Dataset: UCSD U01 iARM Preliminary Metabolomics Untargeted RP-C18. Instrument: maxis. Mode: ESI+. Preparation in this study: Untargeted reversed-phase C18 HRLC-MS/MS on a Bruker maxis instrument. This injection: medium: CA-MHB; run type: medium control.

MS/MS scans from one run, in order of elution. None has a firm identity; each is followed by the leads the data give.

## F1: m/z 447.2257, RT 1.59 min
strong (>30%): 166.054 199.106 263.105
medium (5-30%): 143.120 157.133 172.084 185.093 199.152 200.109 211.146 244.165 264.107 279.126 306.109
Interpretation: Formula: undetermined. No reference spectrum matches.

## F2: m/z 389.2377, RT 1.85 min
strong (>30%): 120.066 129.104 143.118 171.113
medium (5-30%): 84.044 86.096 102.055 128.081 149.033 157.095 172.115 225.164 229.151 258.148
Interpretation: By mass alone: 129.104 C6H13N2O+, 102.055 C4H8NO2+, 86.096 C5H12N+. Often a marker: 86.096 (leucine or isoleucine immonium); isomers are possible. Formula: undetermined. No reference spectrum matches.

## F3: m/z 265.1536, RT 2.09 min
strong (>30%): 120.081 [C8H10N+]
medium (5-30%): 70.102 91.057 93.071 [C7H9+] 107.053 119.078 121.085 132.046 [C8H6NO+] 146.064 146.097 [C10H12N+] 150.112 [C6H16NO3+] 163.044 175.087 [C10H11N2O+] 244.166
Interpretation: C14H21N2O3+; most likely C14H20N2O3 as [M+H]+. No structure assigned. This scan alone may not settle the call. (p = 0.77)

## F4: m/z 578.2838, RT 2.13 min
strong (>30%): 229.154 [C11H21N2O3+] 245.127 259.074 312.197 333.122
medium (5-30%): 185.091 203.105 217.077 217.130 [C8H17N4O3+] 226.115 332.119 350.133 376.191 429.216
Interpretation: C24H44N5O9S+; most likely C24H43N5O9S as [M+H]+. No structure assigned. This scan alone may not settle the call. (p = 0.80)

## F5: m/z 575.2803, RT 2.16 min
strong (>30%): 120.083 [C8H10N+] 216.097 217.083 217.133 [C13H17N2O+] 229.155 [C11H21N2O3+] 245.129 [C14H17N2O2+] 331.160 332.119 [C11H18N5O7+] 332.152 [C18H22NO5+] 428.209 429.217 575.281 [C27H39N6O8+ precursor]
medium (5-30%): 171.112 [C8H15N2O2+] 198.126
Interpretation: [M+H]+ of C27H38N6O8; a weak lead is NC(=O)CCC(NC(=O)C1CCCN1C(=O)C1CCCN1C(=O)C(N)Cc1ccccc1)C(=O)NC(CO)C(=O)O or something close to it. Class: Polypeptides. This scan alone may not settle the call. (p = 0.52).
Candidates for C27H38N6O8 [M+H]+, with the chance of each: NC(=O)CCC(NC(=O)C1CCCN1C(=O)C1CCCN1C(=O)C(N)Cc1ccccc1)C(=O)NC(CO)C(=O)O (52%) | none of these (48%)

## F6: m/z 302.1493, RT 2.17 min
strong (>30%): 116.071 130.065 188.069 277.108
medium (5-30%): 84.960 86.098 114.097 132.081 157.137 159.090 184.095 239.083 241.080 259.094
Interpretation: Ranked ion formulas (unconfirmed): C16H20N3O3+ (score 0.52, explains 52%). Top candidate: [M+H]+ of C16H19N3O3. Under C16H20N3O3+: assigned ions: 239.083 C14H11N2O2+, 188.069 C11H10NO2+, 184.095 C9H14NO3+, 132.081 C9H10N+, 130.065 C9H8N+, 116.071 C5H10NO2+, 86.098 C5H12N+. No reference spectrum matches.

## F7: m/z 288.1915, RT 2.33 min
strong (>30%): 86.098 [C5H12N+] 118.088 [C5H12NO2+] 129.104 [C6H13N2O+] 175.108 [C7H15N2O3+]
medium (5-30%): 95.088 [C7H11+] 119.090 120.082 [C8H10N+] 130.065 [C9H8N+] 152.089 159.068 165.040 195.114 [C10H15N2O2+] 242.096 277.100
Interpretation: C13H26N3O4+; most likely C13H25N3O4 as [M+H]+. No structure assigned. This scan alone may not settle the call. (p = 0.72).
Candidates for C13H25N3O4 [M+H]+, with the chance of each: Leu-Gly-Val, CC(C)CC(N)C(=O)NCC(=O)NC(C(=O)O)C(C)C (13%) | Gly-Ile-Val, CCC(C)C(NC(=O)CN)C(=O)NC(C(=O)O)C(C)C (7%) | Gly-Val-Ile, CCC(C)C(NC(=O)C(NC(=O)CN)C(C)C)C(=O)O (4%) | Ile-Gly-Val, CCC(C)C(N)C(=O)NCC(=O)NC(C(=O)O)C(C)C (4%) | Gly-Leu-Val, CC(C)CC(NC(=O)CN)C(=O)NC(C(=O)O)C(C)C (3%) | none of these (69%)

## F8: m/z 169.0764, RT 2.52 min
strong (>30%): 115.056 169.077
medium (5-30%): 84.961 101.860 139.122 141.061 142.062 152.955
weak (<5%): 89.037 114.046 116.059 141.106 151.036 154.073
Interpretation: C11H9N2+; most likely C11H8N2 as [M+H]+. No structure assigned.

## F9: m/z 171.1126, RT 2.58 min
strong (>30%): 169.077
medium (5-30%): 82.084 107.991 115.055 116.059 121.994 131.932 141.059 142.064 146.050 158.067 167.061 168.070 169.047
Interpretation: Tentative composition C8H15N2O2+. Some main peaks are unassigned, so the spectrum may be mixed.

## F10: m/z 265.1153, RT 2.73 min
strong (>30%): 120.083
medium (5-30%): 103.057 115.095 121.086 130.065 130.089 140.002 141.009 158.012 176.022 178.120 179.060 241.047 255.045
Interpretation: Formula: undetermined. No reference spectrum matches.

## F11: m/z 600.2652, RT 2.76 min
strong (>30%): 492.241 536.265 600.264 [C24H43N5NaO9S+ precursor]
medium (5-30%): 84.048 282.141 335.133 342.997 [C8H8N4NaO8S+] 423.186 424.184 449.219 487.177 494.222 537.263 585.239
Interpretation: C24H43N5NaO9S+; most likely C24H43N5O9S as [M+Na]+. No structure assigned. Another ion of the same compound would help confirm this. (p = 0.81)

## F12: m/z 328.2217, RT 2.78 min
strong (>30%): 86.100 116.072 [C5H10NO2+] 185.165 [C10H21N2O+]
medium (5-30%): 80.880 87.101 100.982 130.066 [C9H8N+] 130.085 [C6H12NO2+] 153.982 184.155 186.168 195.081 201.116 229.156 [C11H21N2O3+]
Interpretation: C16H30N3O4+; most likely C16H29N3O4 as [M+H]+. No structure assigned. (p = 0.72).
Candidates for C16H29N3O4 [M+H]+, with the chance of each: Ile-Val-Pro, CCC(C)C(N)C(=O)NC(C(=O)N1CCCC1C(=O)O)C(C)C (15%) | Val-Ile-Pro, CCC(C)C(NC(=O)C(N)C(C)C)C(=O)N1CCCC1C(=O)O (11%) | Leu-Val-Pro, CC(C)CC(N)C(=O)NC(C(=O)N1CCCC1C(=O)O)C(C)C (11%) | Val-Leu-Pro, CC(C)CC(NC(=O)C(N)C(C)C)C(=O)N1CCCC1C(=O)O (10%) | none of these (53%)

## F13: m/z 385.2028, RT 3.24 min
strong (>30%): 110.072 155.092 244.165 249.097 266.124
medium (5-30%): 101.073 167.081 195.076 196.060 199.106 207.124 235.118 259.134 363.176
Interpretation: By mass alone: 101.073 C4H9N2O+. Formula: undetermined. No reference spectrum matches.

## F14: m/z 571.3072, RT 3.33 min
strong (>30%): 215.140 [C10H19N2O3+] 230.113 [C9H16N3O4+] 243.133
medium (5-30%): 120.083 [C8H10N+] 133.061 [C4H9N2O3+] 213.086 216.143 217.134 [C13H17N2O+] 225.124 [C11H17N2O3+] 231.114 244.132 245.128 [C14H17N2O2+] 331.162 428.214 [C18H30N5O7+]
Interpretation: [M+H]+ of C25H42N6O9; a weak lead is CCC(C)C(NC(=O)C(N)CCC(=O)O)C(=O)NC(C(=O)N1CCCC1C(=O)NC(CC(N)=O)C(=O)O)C(C)C or something close to it. (p = 0.51).
Candidates for C25H42N6O9 [M+H]+, with the chance of each: CCC(C)C(NC(=O)C(N)CCC(=O)O)C(=O)NC(C(=O)N1CCCC1C(=O)NC(CC(N)=O)C(=O)O)C(C)C (13%) | none of these (87%)

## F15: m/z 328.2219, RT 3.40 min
strong (>30%): 183.113 [C9H15N2O2+] 229.154 [C11H21N2O3+]
medium (5-30%): 86.097 [C5H12N+] 119.050 [C8H7O+] 136.075 [C8H10NO+] 167.128 183.149 [C10H19N2O+] 185.164 [C10H21N2O+] 186.162 197.125 230.156 231.167 244.163 328.224 [C16H30N3O4+ precursor]
Interpretation: C16H30N3O4+; most likely C16H29N3O4 as [M+H]+. No structure assigned. (p = 0.83).
Candidates for C16H29N3O4 [M+H]+, with the chance of each: CCC(C)C(NC(=O)C1CCCN1C(=O)C(N)C(C)C)C(=O)O (21%) | Diprotin B, CC(C)CC(NC(=O)C1CCCN1C(=O)C(N)C(C)C)C(=O)O (17%) | CC(C)C(N)C(=O)N1CCC(C(=O)NC(C(=O)O)C(C)C)CC1 (3%) | none of these (59%)

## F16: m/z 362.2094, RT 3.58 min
strong (>30%): 86.099 144.079 150.058 169.076 [C11H9N2+] 171.085 185.163 201.122 247.130
medium (5-30%): 110.072 [C5H8N3+] 170.081 197.068 203.117 231.111 [C13H15N2O2+] 249.125 [C13H17N2O3+]
Interpretation: Tentative composition C19H28N3O4+. This spectrum alone may not be enough to confirm it. (p = 0.61).
Candidates for C19H27N3O4 [M+H]+, with the chance of each: Phe-Pro-Val, CC(C)C(NC(=O)C1CCCN1C(=O)C(N)Cc1ccccc1)C(=O)O (32%) | none of these (68%)

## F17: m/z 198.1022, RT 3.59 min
strong (>30%): 130.066 [C9H8N+] 154.067 [C11H8N+] 157.077 [C10H9N2+] 171.091 [C11H11N2+] 183.081 198.102 [C12H12N3+ precursor]
medium (5-30%): 117.059 124.118 131.067 144.081 [C10H10N+] 153.066 155.063 181.078 [C12H9N2+] 184.080
Interpretation: Tentative composition C12H12N3+. (p = 0.86)

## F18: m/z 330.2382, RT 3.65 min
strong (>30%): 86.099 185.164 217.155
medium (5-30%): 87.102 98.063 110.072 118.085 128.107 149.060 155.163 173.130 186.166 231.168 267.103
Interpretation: C16H32N3O4+; most likely C16H31N3O4 as [M+H]+. No structure assigned. Some main peaks are unassigned, so the spectrum may be mixed.

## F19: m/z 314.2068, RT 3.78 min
strong (>30%): 112.113 [C7H14N+] 155.118 [C8H15N2O+] 201.123 [C9H17N2O3+]
medium (5-30%): 98.097 [C6H12N+] 141.139 [C8H17N2+] 156.122 169.134 [C9H17N2O+] 197.129 [C10H17N2O2+] 202.127
weak (<5%): 86.099 110.072 [C5H8N3+] 118.085 [C5H12NO2+]
Interpretation: C15H28N3O4+; most likely C15H27N3O4 as [M+H]+. No structure assigned. Class: Carboxylic acids and derivatives. (p = 0.71)

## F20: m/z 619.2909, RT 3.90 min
strong (>30%): 244.129 341.182 540.005
medium (5-30%): 147.077 [C5H11N2O3+] 251.121 331.953 342.184 351.958 393.968 415.970 455.985 475.991 477.989 558.016
Interpretation: C29H43N6O7S+; most likely C29H42N6O7S as [M+H]+. No structure assigned. Class: Polypeptides. (p = 0.85).
Candidates for C29H42N6O7S [M+H]+, with the chance of each: CSCCC(N)C(=O)NC(Cc1ccccc1)C(=O)N1CCCC1C(=O)N1CCCC1C(=O)NC(CCC(N)=O)C(=O)O (in silico) (19%) | none of these (81%)

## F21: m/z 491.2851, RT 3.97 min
strong (>30%): 279.133
medium (5-30%): 86.098 [C5H12N+] 182.082 [C9H12NO3+] 185.165 [C10H21N2O+] 201.125 [C9H17N2O3+] 263.138 264.141 280.137
weak (<5%): 120.082 [C8H10N+] 213.159 [C11H21N2O2+] 233.127 245.130 [C14H17N2O2+]
Interpretation: Tentative composition C25H39N4O6+. (p = 0.61)

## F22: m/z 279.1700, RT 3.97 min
strong (>30%): 120.082 [C8H10N+]
medium (5-30%): 86.099 103.055 [C8H7+] 121.085 166.087 [C9H12NO2+]
weak (<5%): 93.070 [C7H9+] 116.076 120.056 129.101
Interpretation: [M+H]+ of C15H22N2O3; a weak lead is 2-[[(2S)-2-amino-3-phenylpropanoyl]amino]hexanoic acid, CCCCC(NC(=O)C(N)Cc1ccccc1)C(=O)O or something close to it. Class: Carboxylic acids and derivatives. (p = 0.52)

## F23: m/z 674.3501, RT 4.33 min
strong (>30%): 217.133 226.119 [C10H16N3O3+] 245.129 [C14H17N2O2+] 430.228 527.281 674.349 [C32H48N7O9+ precursor]
medium (5-30%): 120.081 [C8H10N+] 198.124 [C9H16N3O2+] 218.136 246.130 313.150 323.170 470.237 528.285
Interpretation: Likely CC(C)C(NC(=O)C(CO)NC(=O)C(CCC(N)=O)NC(=O)C1CCCN1C(=O)C1CCCN1C(=O)C(N)Cc1ccccc1)C(=O)O or a close isomer (C32H47N7O9, [M+H]+). Class: Polypeptides. (p = 0.74).
Candidates for C32H47N7O9 [M+H]+, with the chance of each: CC(C)C(NC(=O)C(CO)NC(=O)C(CCC(N)=O)NC(=O)C1CCCN1C(=O)C1CCCN1C(=O)C(N)Cc1ccccc1)C(=O)O (74%) | none of these (26%)

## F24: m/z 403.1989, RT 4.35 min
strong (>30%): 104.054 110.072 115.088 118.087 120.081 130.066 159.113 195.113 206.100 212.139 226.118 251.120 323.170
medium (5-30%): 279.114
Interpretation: By mass alone: 130.066 C9H8N+, 118.087 C5H12NO2+, 115.088 C5H11N2O+. Often a marker: 130.066 (indole methylene); isomers are possible. Formula: undetermined. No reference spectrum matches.

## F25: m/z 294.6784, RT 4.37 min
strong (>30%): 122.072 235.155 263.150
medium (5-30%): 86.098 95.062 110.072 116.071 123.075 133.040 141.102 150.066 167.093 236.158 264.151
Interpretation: By mass alone: 86.098 C5H12N+. Formula: undetermined. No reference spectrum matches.

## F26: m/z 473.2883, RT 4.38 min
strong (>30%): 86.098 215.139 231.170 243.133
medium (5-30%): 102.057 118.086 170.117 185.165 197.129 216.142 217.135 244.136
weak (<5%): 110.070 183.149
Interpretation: By mass alone: 118.086 C5H12NO2+, 102.057 C4H8NO2+, 86.098 C5H12N+. Often a marker: 86.098 (leucine or isoleucine immonium); isomers are possible. Formula: undetermined. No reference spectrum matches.

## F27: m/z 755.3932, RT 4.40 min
strong (>30%): 212.102 [C9H14N3O3+] 226.119 [C10H16N3O3+] 229.154 244.128 301.149 355.161 440.249 472.240 511.285
medium (5-30%): 173.128 243.135 245.131 441.249 755.404 [C33H55N8O12+ precursor]
Interpretation: C33H55N8O12+; most likely C33H54N8O12 as [M+H]+. No structure assigned. This scan alone may not settle the call. (p = 0.75)

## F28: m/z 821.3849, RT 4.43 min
strong (>30%): 527.282 528.283
medium (5-30%): 226.118 [C10H16N3O3+] 267.115 295.111 323.170 328.164 392.162 428.212 430.228 529.285 821.384 [C37H57N8O11S+ precursor]
weak (<5%): 410.203
Interpretation: C37H57N8O11S+; most likely C37H56N8O11S as [M+H]+. No structure assigned. (p = 0.77).
Candidates for C37H56N8O11S [M+H]+, with the chance of each: CC(C)C(NC(=O)C(CO)NC(=O)C(CCC(N)=O)NC(=O)C1CCCN1C(=O)C1CCCN1C(=O)C(Cc1ccccc1)NC(=O)C(N)CCS(C)=O)C(=O)O (in silico) (14%) | none of these (86%)

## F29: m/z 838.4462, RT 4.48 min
strong (>30%): 337.223 365.218 594.325 838.447 [C41H60N9O10+ precursor]
medium (5-30%): 155.082 [C7H11N2O2+] 183.150 [C10H19N2O+] 230.114 245.128 252.134 338.226 366.221 595.327 609.339 610.341
Interpretation: [M+H]+ of C41H59N9O10; a weak lead is CCC(C)C(NC(=O)C1CCCN1C(=O)CNC(=O)C1CCCN1C(=O)C(Cc1ccccc1)NC(=O)C1CCCN1)C(=O)N1CCCC1C(=O)NC(CC(N)=O)C(=O)O or something close to it. Class: Peptidomimetics. (p = 0.52).
Candidates for C41H59N9O10 [M+H]+, with the chance of each: CCC(C)C(NC(=O)C1CCCN1C(=O)CNC(=O)C1CCCN1C(=O)C(Cc1ccccc1)NC(=O)C1CCCN1)C(=O)N1CCCC1C(=O)NC(CC(N)=O)C(=O)O (52%) | CC(C)CC(NC(=O)C1CCCN1C(=O)CNC(=O)C1CCCN1C(=O)C(Cc1ccccc1)NC(=O)C1CCCN1)C(=O)N1CCCC1C(=O)NC(CC(N)=O)C(=O)O (in silico) (5%) | none of these (43%)
